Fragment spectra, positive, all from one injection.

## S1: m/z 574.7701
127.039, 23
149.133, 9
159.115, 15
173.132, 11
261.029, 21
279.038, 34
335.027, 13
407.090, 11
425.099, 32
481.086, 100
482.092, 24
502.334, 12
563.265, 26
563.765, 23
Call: Fragments with one fitting formula: 173.132 C13H17+, 127.039 C6H7O3+. Eluted at 5.7 min.

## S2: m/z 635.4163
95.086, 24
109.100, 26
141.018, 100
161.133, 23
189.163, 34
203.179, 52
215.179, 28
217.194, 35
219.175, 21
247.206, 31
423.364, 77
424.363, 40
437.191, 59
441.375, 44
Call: Likely formula C36H58O9 ([M+H]+, ion C36H59O9+). Confidence 0.84. Eluted at 5.8 min.
Possible structures for C36H58O9 [M+H]+ (probability): soyasapogenol B 3-O-beta-glucuronide, CC1(C)CC(O)C2(C)CCC3(C)C(=CCC4C5(C)CCC(OC6OC(C(=O)O)C(O)C(O)C6O)C(C)(CO)C5CCC43C)C2C1, p=0.16; other, p=0.84

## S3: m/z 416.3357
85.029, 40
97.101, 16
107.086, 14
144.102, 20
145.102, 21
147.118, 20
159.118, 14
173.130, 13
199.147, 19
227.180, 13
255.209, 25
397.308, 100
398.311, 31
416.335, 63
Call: The ion is C23H46NO5+. This scan alone may not settle the call. Eluted at 6.1 min.

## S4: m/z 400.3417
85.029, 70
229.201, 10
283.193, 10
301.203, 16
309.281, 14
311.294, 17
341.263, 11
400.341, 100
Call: The ion is C23H46NO4+. This scan alone may not settle the call. Eluted at 6.6 min.

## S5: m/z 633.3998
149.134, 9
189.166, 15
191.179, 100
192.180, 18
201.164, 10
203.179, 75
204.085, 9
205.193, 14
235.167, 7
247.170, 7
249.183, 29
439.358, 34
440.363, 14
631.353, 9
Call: [M+H]+ of C36H56O9; probably Calenduloside E, CC1(C)CCC2(C(=O)O)CCC3(C)C(=CCC4C5(C)CCC(OC6OC(C(=O)O)C(O)C(O)C6O)C(C)(C)C5CCC43C)C2C1 or a near isomer. Class: Prenol lipids. Confidence 0.77. Eluted at 5.1 min.
Possible structures for C36H56O9 [M+H]+ (probability): Calenduloside E, CC1(C)CCC2(C(=O)O)CCC3(C)C(=CCC4C5(C)CCC(OC6OC(C(=O)O)C(O)C(O)C6O)C(C)(C)C5CCC43C)C2C1, p=0.77; CC1CCC2(C(=O)O)CCC3(C)C(=CCC4C5(C)CCC(OC(=O)C(O)C(O)C(O)C(O)C=O)C(C)(C)C5CCC43C)C2C1C, p=0.04; other, p=0.19

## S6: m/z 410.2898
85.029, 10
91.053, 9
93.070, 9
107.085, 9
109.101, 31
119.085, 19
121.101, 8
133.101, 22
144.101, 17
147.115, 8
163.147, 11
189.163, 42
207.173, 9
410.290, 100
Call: Likely formula C23H39NO5 ([M+H]+, ion C23H40NO5+). Confidence 0.79. Eluted at 5.5 min.

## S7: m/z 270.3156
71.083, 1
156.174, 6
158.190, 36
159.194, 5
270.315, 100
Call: Likely Dimethyldioctylammonium, CCCCCCCC[N+](C)(C)CCCCCCCC (C18H40N, [M]+). Class: Organonitrogen compounds. Confidence 0.83. Eluted at 6.1 min.
Possible structures for C18H40N [M]+ (probability): Dimethyldioctylammonium, CCCCCCCC[N+](C)(C)CCCCCCCC, p=0.83; other, p=0.17

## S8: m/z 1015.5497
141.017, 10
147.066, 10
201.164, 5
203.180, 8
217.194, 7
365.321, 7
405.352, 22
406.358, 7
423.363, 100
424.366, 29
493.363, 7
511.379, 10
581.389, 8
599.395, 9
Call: Likely formula C51H82O20 ([M+H]+, ion C51H83O20+). Confidence 0.89. Eluted at 5.4 min.

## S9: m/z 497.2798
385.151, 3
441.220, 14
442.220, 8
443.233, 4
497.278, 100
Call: Ion formula probably C28H43NaO4P+. This ion alone may not settle the call. Eluted at 8.4 min.

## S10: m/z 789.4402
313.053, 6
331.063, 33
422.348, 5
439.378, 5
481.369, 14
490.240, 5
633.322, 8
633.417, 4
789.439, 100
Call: [M+Na]+ of C41H66O13; probably Soyasaponin IV, CC1(C)CC(O)C2(C)CCC3(C)C(=CCC4C5(C)CCC(OC6OC(C(=O)O)C(O)C(O)C6OC6OCC(O)C(O)C6O)C(C)(CO)C5CCC43C)C2C1 or a near isomer. Confidence 0.75. Eluted at 5.6 min.
Possible structures for C41H66O13 [M+Na]+ (probability): Soyasaponin IV, CC1(C)CC(O)C2(C)CCC3(C)C(=CCC4C5(C)CCC(OC6OC(C(=O)O)C(O)C(O)C6OC6OCC(O)C(O)C6O)C(C)(CO)C5CCC43C)C2C1, p=0.22; other, p=0.78

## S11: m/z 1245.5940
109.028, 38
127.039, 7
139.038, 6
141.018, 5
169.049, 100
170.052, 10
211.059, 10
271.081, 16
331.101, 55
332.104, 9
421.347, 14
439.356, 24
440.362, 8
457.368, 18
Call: [M+H]+ of C60H92O27; a weak lead is Soyasaponin Ah, CC(=O)OCC1OC(OC2C(O)COC(OC3C(O)C(C)(C)CC4C5=CCC6C7(C)CCC(OC8OC(C(=O)O)C(O)C(O)C8OC8OCC(O)C(O)C8O)C(C)(CO)C7CCC6(C)C5(C)CCC43C)C2O)C(OC(C)=O)C(OC(C)=O)C1OC(C)=O or something close to it. Class: Prenol lipids. Confidence 0.69. Eluted at 5.2 min.
Possible structures for C60H92O27 [M+H]+ (probability): Soyasaponin Ah, CC(=O)OCC1OC(OC2C(O)COC(OC3C(O)C(C)(C)CC4C5=CCC6C7(C)CCC(OC8OC(C(=O)O)C(O)C(O)C8OC8OCC(O)C(O)C8O)C(C)(CO)C7CCC6(C)C5(C)CCC43C)C2O)C(OC(C)=O)C(OC(C)=O)C1OC(C)=O, p=0.69; other, p=0.31

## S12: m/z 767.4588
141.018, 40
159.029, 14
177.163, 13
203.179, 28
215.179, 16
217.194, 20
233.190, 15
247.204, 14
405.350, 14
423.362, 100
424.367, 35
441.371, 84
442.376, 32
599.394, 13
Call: [M+H]+ of C41H66O13; probably Soyasaponin IV, CC1(C)CC(O)C2(C)CCC3(C)C(=CCC4C5(C)CCC(OC6OC(C(=O)O)C(O)C(O)C6OC6OCC(O)C(O)C6O)C(C)(CO)C5CCC43C)C2C1 or a near isomer. Confidence 0.85. Eluted at 5.5 min.
Possible structures for C41H66O13 [M+H]+ (probability): Soyasaponin IV, CC1(C)CC(O)C2(C)CCC3(C)C(=CCC4C5(C)CCC(OC6OC(C(=O)O)C(O)C(O)C6OC6OCC(O)C(O)C6O)C(C)(CO)C5CCC43C)C2C1, p=0.31; CC1(C)CC(O)C2(C)CCC3(C)C(=CCC4C5(C)CCC(OC6OC(C(=O)O)C(O)C(O)C6OC6OC(CO)C(O)C6O)C(C)(CO)C5CCC43C)C2C1, p=0.05; other, p=0.64

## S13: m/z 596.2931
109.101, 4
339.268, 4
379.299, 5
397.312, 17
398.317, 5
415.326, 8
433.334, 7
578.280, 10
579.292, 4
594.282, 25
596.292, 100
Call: Mass differences fit H2O to 578.280. Fragments with one fitting formula: 109.101 C8H13+. Eluted at 5.2 min.

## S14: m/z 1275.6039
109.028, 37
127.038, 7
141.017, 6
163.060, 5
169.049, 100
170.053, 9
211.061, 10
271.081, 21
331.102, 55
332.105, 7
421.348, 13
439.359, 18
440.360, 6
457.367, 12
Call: [M+H]+ of C61H94O28; probably Soyasaponin Af, CC(=O)OCC1OC(OC2C(O)COC(OC3C(O)C(C)(C)CC4C5=CCC6C7(C)CCC(OC8OC(C(=O)O)C(O)C(O)C8OC8OC(CO)C(O)C(O)C8O)C(C)(CO)C7CCC6(C)C5(C)CCC43C)C2O)C(OC(C)=O)C(OC(C)=O)C1OC(C)=O or a near isomer. Class: Organooxygen compounds. Confidence 0.78. Eluted at 5.1 min.
Possible structures for C61H94O28 [M+H]+ (probability): Soyasaponin Af, CC(=O)OCC1OC(OC2C(O)COC(OC3C(O)C(C)(C)CC4C5=CCC6C7(C)CCC(OC8OC(C(=O)O)C(O)C(O)C8OC8OC(CO)C(O)C(O)C8O)C(C)(CO)C7CCC6(C)C5(C)CCC43C)C2O)C(OC(C)=O)C(OC(C)=O)C1OC(C)=O, p=0.78; other, p=0.22

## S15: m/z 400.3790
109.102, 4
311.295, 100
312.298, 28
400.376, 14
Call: Ion formula probably C24H50NO3+. Confidence 0.90. Eluted at 7.6 min.

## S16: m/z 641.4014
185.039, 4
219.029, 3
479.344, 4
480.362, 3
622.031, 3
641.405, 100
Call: Likely formula C36H58O8 ([M+Na]+, ion C36H58NaO8+). Eluted at 6.4 min.

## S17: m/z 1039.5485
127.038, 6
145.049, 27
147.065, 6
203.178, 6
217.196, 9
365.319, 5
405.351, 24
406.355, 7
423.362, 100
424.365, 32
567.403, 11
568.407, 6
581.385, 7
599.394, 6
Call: [M+H]+ of C53H82O20; probably 3-Rha(1-2)Ara(1-2)GluA-22-DDMP Soyasaponenol B (NMR), CC1=C(O)C(=O)CC(OC2CC(C)(C)CC3C4=CCC5C6(C)CCC(OC7OC(C(=O)O)C(O)C(O)C7OC7OCC(O)C(O)C7OC7OC(C)C(O)C(O)C7O)C(C)(CO)C6CCC5(C)C4(C)CCC23C)O1 or a near isomer. Class: Organooxygen compounds. Confidence 0.80. Eluted at 5.8 min.
Possible structures for C53H82O20 [M+H]+ (probability): 3-Rha(1-2)Ara(1-2)GluA-22-DDMP Soyasaponenol B (NMR), CC1=C(O)C(=O)CC(OC2CC(C)(C)CC3C4=CCC5C6(C)CCC(OC7OC(C(=O)O)C(O)C(O)C7OC7OCC(O)C(O)C7OC7OC(C)C(O)C(O)C7O)C(C)(CO)C6CCC5(C)C4(C)CCC23C)O1, p=0.80; other, p=0.20

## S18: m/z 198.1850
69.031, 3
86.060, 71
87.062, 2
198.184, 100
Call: Likely formula C12H23NO ([M+H]+, ion C12H24NO+). Confidence 0.87. Eluted at 5.8 min.
Possible structures for C12H23NO [M+H]+ (probability): N-Octyl-2-pyrrolidone, CCCCCCCCN1CCCC1=O, p=0.35; N-octylbut-2-enamide, CC=CC(=O)NCCCCCCCC, p=0.05; other, p=0.60

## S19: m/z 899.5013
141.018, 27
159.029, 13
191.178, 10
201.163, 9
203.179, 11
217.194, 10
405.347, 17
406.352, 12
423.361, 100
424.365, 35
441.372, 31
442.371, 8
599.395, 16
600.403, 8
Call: [M+H]+ of C46H74O17; a weak lead is CC1(C)CC(O)C2(C)CCC3(C)C(=CCC4C5(C)CCC(OC6OC(C(=O)O)C(O)C(O)C6OC6OCC(O)C(O)C6OC6OCC(O)C(O)C6O)C(C)(CO)C5CCC43C)C2C1 or something close to it. Confidence 0.50. Eluted at 5.4 min.
Possible structures for C46H74O17 [M+H]+ (probability): CC1(C)CC(O)C2(C)CCC3(C)C(=CCC4C5(C)CCC(OC6OC(C(=O)O)C(O)C(O)C6OC6OCC(O)C(O)C6OC6OCC(O)C(O)C6O)C(C)(CO)C5CCC43C)C2C1, p=0.25; other, p=0.75

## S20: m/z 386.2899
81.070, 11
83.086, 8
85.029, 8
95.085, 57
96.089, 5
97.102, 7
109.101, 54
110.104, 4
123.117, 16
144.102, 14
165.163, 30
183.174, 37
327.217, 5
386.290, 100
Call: Likely formula C21H39NO5 ([M+H]+, ion C21H40NO5+). Confidence 0.85. Eluted at 5.4 min.

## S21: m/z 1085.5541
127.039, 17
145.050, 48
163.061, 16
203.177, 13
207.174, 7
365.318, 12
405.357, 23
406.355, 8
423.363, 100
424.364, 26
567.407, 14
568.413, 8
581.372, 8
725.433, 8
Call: [M+H]+ of C54H84O22; a weak lead is CC1=C(O)C(=O)CC(OC2CC(C)(C)CC3C4=CCC5C6(C)CCC(OC7OC(C(=O)O)C(O)C(O)C7OC7OC(CO)C(O)C(O)C7OC7OC(CO)C(O)C(O)C7O)C(C)(CO)C6CCC5(C)C4(C)CCC23C)O1 or something close to it. Class: Prenol lipids. Confidence 0.69. Eluted at 5.6 min.
Possible structures for C54H84O22 [M+H]+ (probability): CC1=C(O)C(=O)CC(OC2CC(C)(C)CC3C4=CCC5C6(C)CCC(OC7OC(C(=O)O)C(O)C(O)C7OC7OC(CO)C(O)C(O)C7OC7OC(CO)C(O)C(O)C7O)C(C)(CO)C6CCC5(C)C4(C)CCC23C)O1, p=0.69; CC1=C(O)C(=O)CC(OC23CCC(C)(C)CC2C2=CCC4C5(C)CCC(OC6OC(C(=O)O)C(O)C(O)C6OC6OC(CO)C(O)C(O)C6OC6OC(CO)C(O)C(O)C6O)C(C)(CO)C5CCC4(C)C2(C)CC3C)O1, p=0.07; other, p=0.24

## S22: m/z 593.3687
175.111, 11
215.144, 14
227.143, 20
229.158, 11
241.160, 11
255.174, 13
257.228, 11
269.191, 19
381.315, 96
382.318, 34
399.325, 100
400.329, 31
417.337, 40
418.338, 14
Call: Likely formula C33H52O9 ([M+H]+, ion C33H53O9+). Confidence 0.75. Eluted at 6.0 min.

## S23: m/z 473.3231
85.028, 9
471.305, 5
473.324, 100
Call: [M+Na]+ of C27H46O5; probably trihydroxycholestanoic acid, CC(CCCC(C)C1CCC2C3C(O)CC4CC(O)CCC4(C)C3CC(O)C12C)C(=O)O or a near isomer. Class: Steroids and steroid derivatives. This scan alone may not settle the call. Confidence 0.75. Eluted at 6.2 min.
Possible structures for C27H46O5 [M+Na]+ (probability): trihydroxycholestanoic acid, CC(CCCC(C)C1CCC2C3C(O)CC4CC(O)CCC4(C)C3CC(O)C12C)C(=O)O, p=0.13; CCC1C(O)C2C(CC(O)C3(C)C(C(C)CC(C)C(=O)O)CCC23)C2(C)CCC(O)CC12, p=0.04; other, p=0.83

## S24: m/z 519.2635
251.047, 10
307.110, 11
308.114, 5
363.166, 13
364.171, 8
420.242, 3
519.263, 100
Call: Ranked ion formulas (unconfirmed): C26H39N4O5S+ (100% of fragment height). Eluted at 8.4 min.

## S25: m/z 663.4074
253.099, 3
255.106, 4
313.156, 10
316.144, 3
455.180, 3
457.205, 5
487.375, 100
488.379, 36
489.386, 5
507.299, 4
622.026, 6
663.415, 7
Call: Likely formula C35H60O10 ([M+Na]+, ion C35H60NaO10+). Class: Steroids and steroid derivatives. Confidence 0.82. Eluted at 6.2 min.

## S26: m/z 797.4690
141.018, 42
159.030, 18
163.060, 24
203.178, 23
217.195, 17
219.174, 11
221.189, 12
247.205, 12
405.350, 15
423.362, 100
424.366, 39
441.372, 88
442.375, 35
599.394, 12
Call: [M+H]+ of C42H68O14; a weak lead is Soyasaponin III, CC1(C)CC(O)C2(C)CCC3(C)C(=CCC4C5(C)CCC(OC6OC(C(=O)O)C(O)C(O)C6OC6OC(CO)C(O)C(O)C6O)C(C)(CO)C5CCC43C)C2C1 or something close to it. Class: Prenol lipids. Confidence 0.69. Eluted at 5.5 min.
Possible structures for C42H68O14 [M+H]+ (probability): Soyasaponin III, CC1(C)CC(O)C2(C)CCC3(C)C(=CCC4C5(C)CCC(OC6OC(C(=O)O)C(O)C(O)C6OC6OC(CO)C(O)C(O)C6O)C(C)(CO)C5CCC43C)C2C1, p=0.69; CC1(C)CC2C3=CCC4C5(C)CCC(OC6OC(C(=O)O)C(O)C(O)C6OC6OC(CO)C(O)C(O)C6O)C(C)(CO)C5CCC4(C)C3(C)CCC2(C)CC1O, p=0.07; other, p=0.24

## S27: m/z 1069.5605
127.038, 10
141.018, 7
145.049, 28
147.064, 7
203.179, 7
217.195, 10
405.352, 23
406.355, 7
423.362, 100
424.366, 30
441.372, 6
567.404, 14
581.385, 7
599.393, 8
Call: [M+H]+ of C54H84O21; probably Soyasaponin bg, CC1=C(O)C(=O)CC(OC2CC(C)(C)CC3C4=CCC5C6(C)CCC(OC7OC(C(=O)O)C(O)C(O)C7OC7OC(CO)C(O)C(O)C7OC7OC(C)C(O)C(O)C7O)C(C)(CO)C6CCC5(C)C4(C)CCC23C)O1 or a near isomer. Confidence 0.72. Eluted at 5.6 min.
Possible structures for C54H84O21 [M+H]+ (probability): Soyasaponin bg, CC1=C(O)C(=O)CC(OC2CC(C)(C)CC3C4=CCC5C6(C)CCC(OC7OC(C(=O)O)C(O)C(O)C7OC7OC(CO)C(O)C(O)C7OC7OC(C)C(O)C(O)C7O)C(C)(CO)C6CCC5(C)C4(C)CCC23C)O1, p=0.72; other, p=0.28

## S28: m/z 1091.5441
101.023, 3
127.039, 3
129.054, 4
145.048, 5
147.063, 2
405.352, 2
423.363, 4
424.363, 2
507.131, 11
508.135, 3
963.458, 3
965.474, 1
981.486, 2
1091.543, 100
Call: [M+Na]+ of C54H84O21; a weak lead is Soyasaponin bg, CC1=C(O)C(=O)CC(OC2CC(C)(C)CC3C4=CCC5C6(C)CCC(OC7OC(C(=O)O)C(O)C(O)C7OC7OC(CO)C(O)C(O)C7OC7OC(C)C(O)C(O)C7O)C(C)(CO)C6CCC5(C)C4(C)CCC23C)O1 or something close to it. This scan alone may not settle the call. Confidence 0.69. Eluted at 5.7 min.
Possible structures for C54H84O21 [M+Na]+ (probability): Soyasaponin bg, CC1=C(O)C(=O)CC(OC2CC(C)(C)CC3C4=CCC5C6(C)CCC(OC7OC(C(=O)O)C(O)C(O)C7OC7OC(CO)C(O)C(O)C7OC7OC(C)C(O)C(O)C7O)C(C)(CO)C6CCC5(C)C4(C)CCC23C)O1, p=0.30; other, p=0.70

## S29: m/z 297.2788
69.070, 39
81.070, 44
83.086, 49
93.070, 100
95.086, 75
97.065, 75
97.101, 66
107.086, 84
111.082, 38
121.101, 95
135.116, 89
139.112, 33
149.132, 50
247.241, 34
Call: Likely formula C19H36O2 ([M+H]+, ion C19H37O2+). Class: Fatty Acyls. Confidence 0.83. Eluted at 8.2 min.

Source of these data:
Organism: Acinonyx jubatus
Instrument: maXis
Study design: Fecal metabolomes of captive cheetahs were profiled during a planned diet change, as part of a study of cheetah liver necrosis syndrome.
Sample metadata: extract: 50% methanol; treatment: beef-only diet; material: feces; method: C18 UHPLC, maXis Q-TOF, positive mode
Dataset: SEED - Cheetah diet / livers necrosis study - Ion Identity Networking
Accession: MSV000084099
